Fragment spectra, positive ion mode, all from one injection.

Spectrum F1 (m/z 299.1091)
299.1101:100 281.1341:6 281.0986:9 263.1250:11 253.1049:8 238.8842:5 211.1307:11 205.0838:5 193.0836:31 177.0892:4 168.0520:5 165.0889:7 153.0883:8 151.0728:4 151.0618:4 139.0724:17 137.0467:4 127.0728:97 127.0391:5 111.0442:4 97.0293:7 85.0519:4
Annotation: By mass alone: 127.0391 C6H7O3+. Retention 173 s.

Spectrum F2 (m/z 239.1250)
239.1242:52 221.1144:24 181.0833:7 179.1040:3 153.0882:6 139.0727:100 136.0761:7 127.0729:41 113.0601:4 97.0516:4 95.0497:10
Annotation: Precursor loses H2O to 221.1144. Retention 175 s.

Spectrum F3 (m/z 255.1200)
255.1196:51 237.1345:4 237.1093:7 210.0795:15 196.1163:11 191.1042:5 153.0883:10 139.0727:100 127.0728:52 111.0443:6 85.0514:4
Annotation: Best ion formula, uncertain: C9H15N6O3+. Confidence 0.51. Retention 176 s.
Peak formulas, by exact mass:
- m/z 255.1196 C9H15N6O3+ precursor
- m/z 237.1093 C9H13N6O2+
- m/z 191.1042 C8H11N6+

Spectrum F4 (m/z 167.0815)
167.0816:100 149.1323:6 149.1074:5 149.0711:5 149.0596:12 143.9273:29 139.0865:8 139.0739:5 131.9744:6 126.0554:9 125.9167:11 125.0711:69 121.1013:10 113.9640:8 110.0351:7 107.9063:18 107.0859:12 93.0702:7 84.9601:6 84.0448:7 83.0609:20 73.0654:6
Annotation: Best ion formula, uncertain: C8H11N2O2+. Retention 176 s.

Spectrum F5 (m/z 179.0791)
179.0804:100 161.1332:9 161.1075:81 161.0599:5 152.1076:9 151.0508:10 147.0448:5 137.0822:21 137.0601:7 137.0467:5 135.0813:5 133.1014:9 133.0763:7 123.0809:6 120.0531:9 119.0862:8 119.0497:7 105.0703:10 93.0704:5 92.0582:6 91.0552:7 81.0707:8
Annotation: Best ion formula, uncertain: C7H12N2NaO2+. Another ion of the same compound would help confirm this. Retention 178 s.

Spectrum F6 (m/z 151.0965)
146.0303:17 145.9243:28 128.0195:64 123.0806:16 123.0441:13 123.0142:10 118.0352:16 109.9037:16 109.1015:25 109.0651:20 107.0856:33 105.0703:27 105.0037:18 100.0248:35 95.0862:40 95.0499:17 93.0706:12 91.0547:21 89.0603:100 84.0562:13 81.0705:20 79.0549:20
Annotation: Tentatively Triethylene glycol, OCCOCCOCCO (C6H14O4, [M+H]+). Retention 179 s.

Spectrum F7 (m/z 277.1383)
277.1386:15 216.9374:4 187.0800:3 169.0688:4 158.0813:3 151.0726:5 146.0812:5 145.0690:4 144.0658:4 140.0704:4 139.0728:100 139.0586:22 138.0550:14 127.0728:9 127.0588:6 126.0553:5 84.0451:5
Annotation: Possibly a dimer of the ion at 139.0728. By mass alone: 126.0553 C6H8NO2+. Retention 179 s.

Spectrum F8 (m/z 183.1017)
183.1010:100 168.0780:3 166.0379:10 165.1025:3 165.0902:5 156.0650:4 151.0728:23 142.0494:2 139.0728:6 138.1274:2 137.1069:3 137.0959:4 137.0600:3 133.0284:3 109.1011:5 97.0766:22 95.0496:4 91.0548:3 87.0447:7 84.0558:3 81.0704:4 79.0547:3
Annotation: Best ion formula, uncertain: C10H15O3+. This scan alone may not settle the call. Retention 182 s.

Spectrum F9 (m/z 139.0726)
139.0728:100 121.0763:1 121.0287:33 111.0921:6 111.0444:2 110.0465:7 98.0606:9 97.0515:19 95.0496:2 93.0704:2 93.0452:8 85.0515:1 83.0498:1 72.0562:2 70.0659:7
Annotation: Best ion formula, uncertain: C4H7N6+. Possibly formed in the source. Retention 186 s.

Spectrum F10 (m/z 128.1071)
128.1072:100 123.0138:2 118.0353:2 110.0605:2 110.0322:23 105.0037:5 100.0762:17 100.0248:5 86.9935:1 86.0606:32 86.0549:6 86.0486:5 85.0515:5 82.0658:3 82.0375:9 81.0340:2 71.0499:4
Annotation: Best ion formula, uncertain: C7H14NO+. Confidence 0.63. Retention 187 s.
Peak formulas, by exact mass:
- m/z 128.1072 C7H14NO+ precursor
- m/z 100.0762 C5H10NO+
- m/z 86.0606 C4H8NO+
- m/z 82.0658 C5H8N+
- m/z 71.0499 C4H7O+

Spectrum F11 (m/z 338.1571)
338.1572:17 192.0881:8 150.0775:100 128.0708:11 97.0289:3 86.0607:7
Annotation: Ion C13H20N7O4+, likely [M+H]+ of C13H19N7O4; structure open. Class: Purine nucleosides. Confidence 0.82. Retention 187 s.
Peak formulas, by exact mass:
- m/z 338.1572 C13H20N7O4+ precursor
- m/z 192.0881 C8H10N5O+
- m/z 150.0775 C6H8N5+
- m/z 128.0708 C6H10NO2+
- m/z 86.0607 C4H8NO+

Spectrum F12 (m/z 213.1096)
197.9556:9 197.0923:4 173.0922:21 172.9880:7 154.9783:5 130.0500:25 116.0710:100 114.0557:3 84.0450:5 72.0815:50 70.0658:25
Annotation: Ion C7H13N6O2+, likely [M+H]+ of C7H12N6O2; structure open. This scan alone may not settle the call. Confidence 0.79. Retention 189 s.
Ranked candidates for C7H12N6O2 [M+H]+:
- COC(=O)CCNc1nc(N)nc(N)n1 (in silico) (10%)
- none of these (90%)
Peak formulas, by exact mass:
- m/z 84.0450 C4H6NO+
- m/z 72.0815 C4H10N+
- m/z 70.0658 C4H8N+

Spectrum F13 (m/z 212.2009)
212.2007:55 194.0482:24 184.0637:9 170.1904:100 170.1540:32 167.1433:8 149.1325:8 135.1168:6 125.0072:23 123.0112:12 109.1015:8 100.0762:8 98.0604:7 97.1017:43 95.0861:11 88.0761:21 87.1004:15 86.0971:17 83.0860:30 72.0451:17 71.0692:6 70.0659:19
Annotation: Ion C13H26NO+, likely [M+H]+ of C13H25NO; structure open. Confidence 0.78. Retention 191 s.
Ranked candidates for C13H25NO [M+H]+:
- N-undec-10-enylacetamide, C=CCCCCCCCCCNC(C)=O (15%)
- none of these (85%)
Peak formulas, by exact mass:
- m/z 212.2007 C13H26NO+ precursor
- m/z 170.1904 C11H24N+
- m/z 170.1540 C10H20NO+
- m/z 167.1433 C11H19O+
- m/z 149.1325 C11H17+
- m/z 135.1168 C10H15+
- m/z 109.1015 C8H13+
- m/z 100.0762 C5H10NO+
- m/z 98.0604 C5H8NO+
- m/z 97.1017 C7H13+
- m/z 95.0861 C7H11+
- m/z 88.0761 C4H10NO+
- m/z 86.0971 C5H12N+
- m/z 83.0860 C6H11+
- m/z 72.0451 C3H6NO+
- m/z 70.0659 C4H8N+

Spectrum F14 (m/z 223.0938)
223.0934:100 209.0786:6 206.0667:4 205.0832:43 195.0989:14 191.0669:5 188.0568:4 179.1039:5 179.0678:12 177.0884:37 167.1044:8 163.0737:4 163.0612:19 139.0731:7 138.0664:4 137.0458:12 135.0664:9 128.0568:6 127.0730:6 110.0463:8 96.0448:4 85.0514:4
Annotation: Ion C8H11N6O2+, likely [M+H]+ of C8H10N6O2; structure open. This scan alone may not settle the call. Confidence 0.73. Retention 195 s.
Ranked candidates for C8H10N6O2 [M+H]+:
- 2-[(2-amino-9H-purin-6-yl)amino]propanoic acid, CC(Nc1nc(N)nc2[nH]cnc12)C(=O)O (11%)
- none of these (89%)
Peak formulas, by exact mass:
- m/z 223.0934 C8H11N6O2+ precursor
- m/z 209.0786 C7H9N6O2+
- m/z 205.0832 C8H9N6O+
- m/z 195.0989 C7H11N6O+
- m/z 188.0568 C8H6N5O+
- m/z 179.1039 C7H11N6+
- m/z 179.0678 C6H7N6O+
- m/z 177.0884 C7H9N6+
- m/z 167.1044 C6H11N6+
- m/z 163.0737 C6H7N6+
- m/z 163.0612 C7H7N4O+
- m/z 138.0664 C6H8N3O+
- m/z 137.0458 C5H5N4O+
- m/z 135.0664 C6H7N4+
- m/z 96.0448 C5H6NO+

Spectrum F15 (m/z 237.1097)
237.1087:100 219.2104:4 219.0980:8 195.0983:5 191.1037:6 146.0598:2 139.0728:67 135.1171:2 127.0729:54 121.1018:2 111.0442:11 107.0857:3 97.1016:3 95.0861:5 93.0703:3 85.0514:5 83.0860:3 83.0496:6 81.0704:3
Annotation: Formula candidates: C11H18NaO4+ (71% of fragment height). By mass alone: 111.0442 C6H7O2+, 95.0861 C7H11+, 83.0496 C5H7O+. Retention 198 s.

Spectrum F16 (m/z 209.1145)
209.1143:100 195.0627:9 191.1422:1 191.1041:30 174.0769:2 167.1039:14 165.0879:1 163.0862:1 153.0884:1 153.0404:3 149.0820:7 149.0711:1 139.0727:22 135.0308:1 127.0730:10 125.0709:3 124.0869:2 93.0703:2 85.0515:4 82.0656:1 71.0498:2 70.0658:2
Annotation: Best ion formula, uncertain: C8H13N6O+. Confidence 0.53. Retention 200 s.
Peak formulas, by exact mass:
- m/z 209.1143 C8H13N6O+ precursor
- m/z 191.1041 C8H11N6+
- m/z 174.0769 C8H8N5+
- m/z 167.1039 C6H11N6+
- m/z 165.0879 C6H9N6+
- m/z 149.0820 C7H9N4+
- m/z 125.0709 C6H9N2O+
- m/z 124.0869 C6H10N3+
- m/z 82.0656 C5H8N+
- m/z 71.0498 C4H7O+
- m/z 70.0658 C4H8N+

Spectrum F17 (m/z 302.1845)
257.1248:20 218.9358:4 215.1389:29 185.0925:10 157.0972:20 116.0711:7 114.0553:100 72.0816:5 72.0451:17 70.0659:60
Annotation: By mass alone: 157.0972 C7H13N2O2+, 116.0711 C5H10NO2+, 114.0553 C5H8NO2+. Retention 201 s.

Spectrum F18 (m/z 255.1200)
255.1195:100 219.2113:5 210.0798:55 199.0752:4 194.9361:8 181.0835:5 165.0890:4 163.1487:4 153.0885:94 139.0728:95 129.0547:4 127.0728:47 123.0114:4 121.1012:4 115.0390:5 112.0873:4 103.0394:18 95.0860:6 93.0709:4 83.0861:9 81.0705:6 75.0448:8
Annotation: Best ion formula, uncertain: C9H15N6O3+. Confidence 0.51. Retention 202 s.
Peak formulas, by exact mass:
- m/z 255.1195 C9H15N6O3+ precursor
- m/z 181.0835 C6H9N6O+
- m/z 165.0890 C6H9N6+
- m/z 115.0390 C5H7O3+
- m/z 112.0873 C5H10N3+
- m/z 103.0394 C4H7O3+
- m/z 75.0448 C3H7O2+

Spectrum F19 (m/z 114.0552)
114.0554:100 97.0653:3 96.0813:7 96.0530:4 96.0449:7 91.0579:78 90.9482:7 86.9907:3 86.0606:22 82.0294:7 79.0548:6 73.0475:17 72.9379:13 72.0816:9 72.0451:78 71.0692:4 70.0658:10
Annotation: Ion C5H8NO2+, likely [M+H]+ of C5H7NO2; structure open. Retention 203 s.

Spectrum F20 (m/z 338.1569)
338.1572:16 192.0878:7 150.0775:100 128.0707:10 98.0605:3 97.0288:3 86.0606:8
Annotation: Ion C13H20N7O4+, likely [M+H]+ of C13H19N7O4; structure open. Confidence 0.82. Retention 211 s.
Peak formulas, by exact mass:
- m/z 338.1572 C13H20N7O4+ precursor
- m/z 192.0878 C8H10N5O+
- m/z 150.0775 C6H8N5+
- m/z 128.0707 C6H10NO2+
- m/z 86.0606 C4H8NO+

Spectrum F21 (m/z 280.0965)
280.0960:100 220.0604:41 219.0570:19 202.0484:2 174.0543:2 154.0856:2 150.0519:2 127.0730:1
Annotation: Probably not a sample metabolite as such: calcium adduct ion, CaC11H18N3O3+. Confidence 0.67. Retention 212 s.

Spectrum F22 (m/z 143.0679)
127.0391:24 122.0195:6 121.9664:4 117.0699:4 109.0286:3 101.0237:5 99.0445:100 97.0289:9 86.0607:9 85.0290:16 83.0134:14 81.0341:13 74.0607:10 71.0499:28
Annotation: By mass alone: 99.0445 C5H7O2+, 97.0289 C5H5O2+, 86.0607 C4H8NO+, 85.0290 C4H5O2+, 83.0134 C4H3O2+. Retention 215 s.

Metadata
Organism listed for the study: Streptomyces
Acquired on: Q Exactive
Extract: methanol
Data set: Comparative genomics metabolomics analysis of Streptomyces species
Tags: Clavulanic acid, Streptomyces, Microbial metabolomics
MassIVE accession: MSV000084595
